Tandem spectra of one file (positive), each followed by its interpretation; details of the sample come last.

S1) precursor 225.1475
123.1168	100	C9H15+ (loss of C4H6O3)
85.0285	94	C4H5O2+ (loss of C9H16O)
206.1175	26
207.1358	22
149.0962	18	C10H13O+ (loss of C3H8O2)
109.1012	15	C8H13+ (loss of C5H8O3)
121.1012	14
81.0701	14	C6H9+ (loss of C7H12O3)
166.0863	11
95.0492	10	C6H7O+ (loss of C7H14O2)
147.1169	9	C11H15+ (loss of C2H6O3)
119.0855	8	C9H11+ (loss of C4H10O3)
161.0957	8	C11H13O+ (loss of C2H8O2)
123.0805	8	C8H11O+ (loss of C5H10O2)
Best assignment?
Ion C13H21O3+, likely [M+H]+ of C13H20O3; structure open. It comes off at 112 s.

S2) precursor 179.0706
147.0440	100	C9H7O2+ (loss of CH4O)
119.0492	92	C8H7O+ (loss of C2H4O2)
160.0757	44
91.0542	29	C7H7+ (loss of C3H4O3)
58.0656	23
133.1010	21
94.0652	20
132.0808	19
179.0699	17	C10H11O3+ (precursor)
119.0855	17
105.0699	13	C8H9+ (loss of C2H2O3)
56.9653	12
137.0960	11
133.0647	11	C9H9O+ (loss of CH2O2)
What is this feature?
[M+H]+ of C10H10O3; a weak lead is Methyl 4-hydroxycinnamate, COC(=O)C=Cc1ccc(O)cc1 or something close to it. A better scan would help confirm this. It comes off at 105 s.
Ranked candidates for C10H10O3 [M+H]+: Methyl 4-hydroxycinnamate, COC(=O)C=Cc1ccc(O)cc1, p=0.22; something else, p=0.78

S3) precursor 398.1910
398.1917	100	C18H28N3O7+ (precursor)
352.1869	66	C17H26N3O5+ (loss of CH2O2)
116.0706	23	C5H10NO2+
70.0655	20	C4H8N+
334.1756	16	C17H24N3O4+ (loss of CH2O2 + H2O)
316.1653	13	C17H22N3O3+ (loss of CH6O4)
86.0966	12	C5H12N+
84.0809	12	C5H10N+
110.0713	11	C5H8N3+
72.0811	7	C4H10N+
353.1921	5
282.1332	5	C14H20NO5+ (loss of C4H8N2O2)
222.1123	5	C12H16NO3+ (loss of C6H12N2O4)
130.0864	4	C6H12NO2+
Identity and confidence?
Tentative composition C18H28N3O7+. It comes off at 114 s.

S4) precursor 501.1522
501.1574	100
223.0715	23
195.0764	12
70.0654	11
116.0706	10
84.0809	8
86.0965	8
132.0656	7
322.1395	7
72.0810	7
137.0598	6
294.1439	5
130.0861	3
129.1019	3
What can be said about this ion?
Low-mass fragments fit 132.0656 C5H10NO3+, 116.0706 C5H10NO2+, 86.0965 C5H12N+, 84.0809 C5H10N+, 72.0810 C4H10N+, 70.0654 C4H8N+. It comes off at 105 s.

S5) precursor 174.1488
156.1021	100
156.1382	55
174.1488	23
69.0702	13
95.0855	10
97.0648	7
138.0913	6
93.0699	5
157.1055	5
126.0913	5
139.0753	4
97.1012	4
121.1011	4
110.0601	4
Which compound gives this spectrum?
Composition C9H20NO2+; not identified further. It comes off at 104 s.

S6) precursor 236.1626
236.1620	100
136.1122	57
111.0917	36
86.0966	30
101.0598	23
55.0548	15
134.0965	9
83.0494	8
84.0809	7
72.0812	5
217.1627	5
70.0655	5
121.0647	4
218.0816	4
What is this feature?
Low-mass fragments fit 134.0965 C9H12N+, 86.0966 C5H12N+, 84.0809 C5H10N+, 72.0812 C4H10N+, 70.0655 C4H8N+, 55.0548 C4H7+. It comes off at 115 s.

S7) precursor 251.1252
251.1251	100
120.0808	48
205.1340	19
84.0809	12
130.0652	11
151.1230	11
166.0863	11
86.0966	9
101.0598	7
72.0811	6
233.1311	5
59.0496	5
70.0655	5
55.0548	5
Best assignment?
Low-mass fragments fit 130.0652 C9H8N+, 120.0808 C8H10N+, 86.0966 C5H12N+, 84.0809 C5H10N+, 72.0811 C4H10N+, 70.0655 C4H8N+, 59.0496 C3H7O+, 55.0548 C4H7+. It comes off at 107 s.

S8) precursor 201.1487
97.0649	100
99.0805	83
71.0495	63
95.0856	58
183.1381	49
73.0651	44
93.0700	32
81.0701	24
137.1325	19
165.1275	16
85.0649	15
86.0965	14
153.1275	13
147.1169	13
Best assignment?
Neutral losses: H2O to 183.1381, 2 H2O to 165.1275, 3 H2O to 147.1169, CH2O2 + H2O to 137.1325. Low-mass fragments fit 137.1325 C10H17+, 95.0856 C7H11+, 81.0701 C6H9+. It comes off at 111 s.

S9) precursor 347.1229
185.0810	100	C9H13O4+ (loss of C8H6N2O2)
347.1240	97	C17H19N2O6+ (precursor)
329.1132	85	C17H17N2O5+ (loss of H2O)
180.1019	79	C10H14NO2+ (loss of C7H5NO4)
72.0811	63	C4H10N+
300.1223	63
301.1214	46
86.0965	45	C5H12N+
311.1018	44	C17H15N2O4+ (loss of 2 H2O)
211.0728	42	C9H11N2O4+ (loss of C8H8O2)
187.1078	41
153.0548	37	C8H9O3+ (loss of C9H10N2O3)
84.0809	35	C5H10N+
70.0654	28	C4H8N+
Which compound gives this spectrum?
Ion C17H19N2O6+, likely [M+H]+ of C17H18N2O6; structure open. It comes off at 113 s.

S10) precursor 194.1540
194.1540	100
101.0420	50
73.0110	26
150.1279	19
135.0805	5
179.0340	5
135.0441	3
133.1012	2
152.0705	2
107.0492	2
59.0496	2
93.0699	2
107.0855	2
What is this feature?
Tentative composition C12H20NO+. It comes off at 106 s.

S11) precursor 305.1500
305.1497	100	C16H21N2O4+ (precursor)
219.1131	15	C12H15N2O2+ (loss of C4H6O2)
84.0809	10	C5H10N+
205.0975	8	C11H13N2O2+ (loss of C5H8O2)
70.0655	7	C4H8N+
86.0966	7	C5H12N+
72.0811	5	C4H10N+
180.1020	5	C10H14NO2+ (loss of C6H7NO2)
287.1398	4	C16H19N2O3+ (loss of H2O)
116.0706	4	C5H10NO2+ (loss of C11H11NO2)
101.0598	3	C5H9O2+
87.0441	3	C4H7O2+
144.0806	3	C10H10N+ (loss of C6H11NO4)
130.0863	3	C6H12NO2+ (loss of C10H9NO2)
What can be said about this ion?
Ion C16H21N2O4+, likely [M+H]+ of C16H20N2O4; structure open. It comes off at 109 s.
Ranked candidates for C16H20N2O4 [M+H]+: CC(C)C(NC(Cc1c[nH]c2ccccc12)C(=O)O)C(=O)O, p=0.08; 3-hydroxypentanoyl tryptophan, CCC(O)CC(=O)NC(Cc1c[nH]c2ccccc12)C(=O)O (in silico), p=0.03; something else, p=0.89

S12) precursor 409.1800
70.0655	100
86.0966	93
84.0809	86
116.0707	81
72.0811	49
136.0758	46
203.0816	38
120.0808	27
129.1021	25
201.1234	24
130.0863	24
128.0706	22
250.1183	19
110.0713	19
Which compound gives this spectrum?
Formula candidates: C16H29N2O10+ (96% of fragment height). Low-mass fragments fit 120.0808 C8H10N+, 116.0707 C5H10NO2+, 86.0966 C5H12N+, 84.0809 C5H10N+, 72.0811 C4H10N+, 70.0655 C4H8N+. It comes off at 115 s.

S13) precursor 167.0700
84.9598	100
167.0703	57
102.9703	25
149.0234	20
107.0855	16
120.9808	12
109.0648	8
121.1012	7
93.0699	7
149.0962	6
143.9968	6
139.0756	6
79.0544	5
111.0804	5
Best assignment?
Ion C9H11O3+, likely [M+H]+ of C9H10O3; structure open. Some main peaks are unassigned, so the spectrum may be mixed. It comes off at 100 s.

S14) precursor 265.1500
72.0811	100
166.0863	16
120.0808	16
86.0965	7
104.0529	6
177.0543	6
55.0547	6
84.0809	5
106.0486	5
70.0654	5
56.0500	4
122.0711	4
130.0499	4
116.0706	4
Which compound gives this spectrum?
Low-mass fragments fit 120.0808 C8H10N+, 86.0965 C5H12N+, 84.0809 C5H10N+, 72.0811 C4H10N+, 55.0547 C4H7+. It comes off at 101 s.

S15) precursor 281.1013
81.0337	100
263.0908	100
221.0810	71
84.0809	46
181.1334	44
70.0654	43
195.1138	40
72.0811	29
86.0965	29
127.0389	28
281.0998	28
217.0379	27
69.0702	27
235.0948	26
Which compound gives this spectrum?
Neutral losses: H2O to 263.0908, CH2O2 to 235.0948, C2H4O2 to 221.0810. Low-mass fragments fit 86.0965 C5H12N+, 84.0809 C5H10N+, 72.0811 C4H10N+, 70.0654 C4H8N+, 69.0702 C5H9+. It comes off at 103 s.

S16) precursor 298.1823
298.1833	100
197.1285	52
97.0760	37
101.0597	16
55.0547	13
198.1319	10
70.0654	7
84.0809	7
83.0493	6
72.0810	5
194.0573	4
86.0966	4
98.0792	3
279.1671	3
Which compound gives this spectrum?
Tentative composition C19H24NO2+. A better scan would help confirm this. It comes off at 103 s.

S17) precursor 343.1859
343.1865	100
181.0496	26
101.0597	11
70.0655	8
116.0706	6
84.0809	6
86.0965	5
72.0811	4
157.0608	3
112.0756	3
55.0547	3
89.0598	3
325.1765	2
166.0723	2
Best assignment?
Formula candidates: C16H27N2O6+ (100% of fragment height). If right, neutral C16H26N2O6, [M+H]+. Under C16H27N2O6+: assigned ions: 325.1765 C16H25N2O5+, 181.0496 C9H9O4+, 166.0723 C5H12NO5+, 157.0608 C6H9N2O3+, 116.0706 C5H10NO2+, 112.0756 C6H10NO+, 101.0597 C5H9O2+, 89.0598 C4H9O2+, 86.0965 C5H12N+, 84.0809 C5H10N+, 72.0811 C4H10N+, 70.0655 C4H8N+, 55.0547 C4H7+. It comes off at 104 s.

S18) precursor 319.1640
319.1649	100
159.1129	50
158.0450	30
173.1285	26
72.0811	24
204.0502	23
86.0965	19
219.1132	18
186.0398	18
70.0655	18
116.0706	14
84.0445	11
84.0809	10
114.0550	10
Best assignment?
Formula candidates: C17H23N2O4+ (82% of fragment height). Low-mass fragments fit 116.0706 C5H10NO2+, 114.0550 C5H8NO2+, 86.0965 C5H12N+, 84.0809 C5H10N+, 84.0445 C4H6NO+, 72.0811 C4H10N+, 70.0655 C4H8N+. It comes off at 102 s.

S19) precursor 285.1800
285.1816	100	C14H25N2O4+ (precursor)
267.1704	32	C14H23N2O3+ (loss of H2O)
249.1598	28	C14H21N2O2+ (loss of 2 H2O)
253.0858	27
116.0706	14	C5H10NO2+ (loss of C9H15NO2)
225.0911	14
84.0809	12	C5H10N+
70.0654	12	C4H8N+
86.0965	9	C5H12N+ (loss of C9H13NO4)
161.0595	7
237.1597	6	C13H21N2O2+ (loss of CH4O2)
219.1494	6	C13H19N2O+ (loss of CH6O3)
72.0810	5	C4H10N+
143.1183	5	C7H15N2O+ (loss of C7H10O3)
Which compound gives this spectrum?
Tentative composition C14H25N2O4+. It comes off at 102 s.

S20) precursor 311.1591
311.1594	100	C15H23N2O5+ (precursor)
211.1078	14	C10H15N2O3+ (loss of C5H8O2)
193.0972	9	C10H13N2O2+ (loss of C5H10O3)
101.0597	9	C5H9O2+
55.0547	7	C4H7+
293.1498	7	C15H21N2O4+ (loss of H2O)
211.0536	6
70.0654	6	C4H8N+
211.1433	5	C11H19N2O2+ (loss of C4H4O3)
84.0809	5	C5H10N+
116.0705	4	C5H10NO2+ (loss of C10H13NO3)
72.0811	3	C4H10N+
83.0493	3	C5H7O+
111.0917	3	C6H11N2+
Identity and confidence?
Tentative composition C15H23N2O5+. It comes off at 106 s.

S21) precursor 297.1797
297.1804	100	C15H25N2O4+ (precursor)
180.1020	42	C10H14NO2+ (loss of C5H11NO2)
120.0808	22	C8H10N+ (loss of C7H15NO4)
116.0707	5	C5H10NO2+ (loss of C10H15NO2)
80.0497	5	C5H6N+
279.1700	4	C15H23N2O3+ (loss of H2O)
84.0809	4	C5H10N+
70.0654	4	C4H8N+
101.0597	4	C5H9O2+ (loss of C10H16N2O2)
237.0758	4
197.1287	3	C10H17N2O2+ (loss of C5H8O2)
86.0966	3	C5H12N+
168.0654	2	C8H10NO3+ (loss of C7H15NO)
150.0577	2
What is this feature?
Tentative composition C15H25N2O4+. This ion alone may not settle the call. It comes off at 114 s.

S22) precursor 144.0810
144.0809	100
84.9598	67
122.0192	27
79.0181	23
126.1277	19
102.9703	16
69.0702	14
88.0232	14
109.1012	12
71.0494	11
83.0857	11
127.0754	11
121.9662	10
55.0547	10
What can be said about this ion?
Tentative composition C10H10N+. A better scan would help confirm this. Some main peaks are unassigned, so the spectrum may be mixed. It comes off at 109 s.

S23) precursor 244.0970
244.0970	100	C14H14NO3+ (precursor)
96.0444	74	C5H6NO+ (loss of C9H8O2)
131.0492	64	C9H7O+ (loss of C5H7NO2)
103.0543	49	C8H7+ (loss of C6H7NO3)
86.0602	39	C4H8NO+ (loss of C10H6O2)
143.1069	34
107.0492	31	C7H7O+ (loss of C7H7NO2)
86.0966	30
149.0598	9	C9H9O2+ (loss of C5H5NO)
125.0962	6
79.0545	6	C6H7+ (loss of C8H7NO3)
84.0810	6
168.1385	5
198.1125	5
What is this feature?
Tentative composition C14H14NO3+. It comes off at 113 s.
Ranked candidates for C14H14NO3 [M]+: 2-(3-hydroxypyridin-1-ium-1-yl)-3-phenylpropanoate, O=C(O)C(Cc1ccccc1)[n+]1cccc(O)c1, p=0.30; something else, p=0.70

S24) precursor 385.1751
385.1754	100	C21H25N2O5+ (precursor)
324.1465	23	C19H20N2O3+•
285.1230	8	C16H17N2O3+ (loss of C5H8O2)
84.0809	7	C5H10N+
70.0654	7	C4H8N+
96.0808	7	C6H10N+
98.0964	6	C6H12N+
116.0706	6	C5H10NO2+
307.1407	5	C16H21NO5+•
340.2233	5
101.0597	5	C5H9O2+
225.1025	5	C14H13N2O+ (loss of C7H12O4)
72.0811	5	C4H10N+
325.1521	5
Annotation?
Tentative composition C21H25N2O5+. A better scan would help confirm this. It comes off at 108 s.

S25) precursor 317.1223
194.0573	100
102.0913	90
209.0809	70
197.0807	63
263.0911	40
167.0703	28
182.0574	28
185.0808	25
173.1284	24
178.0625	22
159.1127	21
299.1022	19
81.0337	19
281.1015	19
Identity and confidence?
Neutral losses: 2 H2O to 281.1015, 3 H2O to 263.0911, C5H8O4 to 185.0808. It comes off at 109 s.

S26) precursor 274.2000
84.0809	100	C5H10N+ (loss of C9H18O4)
86.0965	68	C5H12N+ (loss of C9H16O4)
175.1442	64
130.0863	56	C6H12NO2+ (loss of C8H16O2)
256.1904	45	C14H26NO3+ (loss of H2O)
70.0655	35	C4H8N+
274.1975	27
72.0811	26	C4H10N+
114.0550	25	C5H8NO2+ (loss of C9H20O2)
130.1227	23	C7H16NO+ (loss of C7H12O3)
116.0707	20	C5H10NO2+ (loss of C9H18O2)
202.0860	18
101.0597	17	C5H9O2+ (loss of C9H19NO2)
143.1065	16	C8H15O2+ (loss of C6H13NO2)
Identity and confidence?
Tentative composition C14H28NO4+. A better scan would help confirm this. It comes off at 109 s.

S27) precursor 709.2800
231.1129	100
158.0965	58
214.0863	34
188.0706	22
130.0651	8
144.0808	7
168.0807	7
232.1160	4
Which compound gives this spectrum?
Low-mass fragments fit 158.0965 C11H12N+, 144.0808 C10H10N+, 130.0651 C9H8N+. It comes off at 108 s.

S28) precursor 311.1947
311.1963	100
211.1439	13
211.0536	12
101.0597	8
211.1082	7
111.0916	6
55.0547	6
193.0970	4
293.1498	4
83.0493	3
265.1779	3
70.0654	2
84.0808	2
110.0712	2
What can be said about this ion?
Low-mass fragments fit 111.0916 C6H11N2+, 84.0808 C5H10N+, 70.0654 C4H8N+, 55.0547 C4H7+. It comes off at 111 s.

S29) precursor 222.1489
222.1484	100	C13H20NO2+ (precursor)
136.1121	80	C9H14N+ (loss of C4H6O2)
87.0441	42	C4H7O2+ (loss of C9H13N)
86.0965	12	C5H12N+ (loss of C8H8O2)
84.0809	5	C5H10N+ (loss of C8H10O2)
180.1017	5	C10H14NO2+ (loss of C3H6)
176.0705	5
204.1383	4	C13H18NO+ (loss of H2O)
123.0552	4
137.1155	3
187.1330	3
129.1021	3
97.0760	3
What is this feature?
Composition C13H20NO2+; not identified further. A better scan would help confirm this. It comes off at 103 s.

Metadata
Species: Homo sapiens
MS platform: Q Exactive
Material: feces
Method: C18 positive ESI, Q Exactive
Extract: ethanol-water (9:1)
Clinical group: healthy
Study: Amerindians UrbanizationGradient
MassIVE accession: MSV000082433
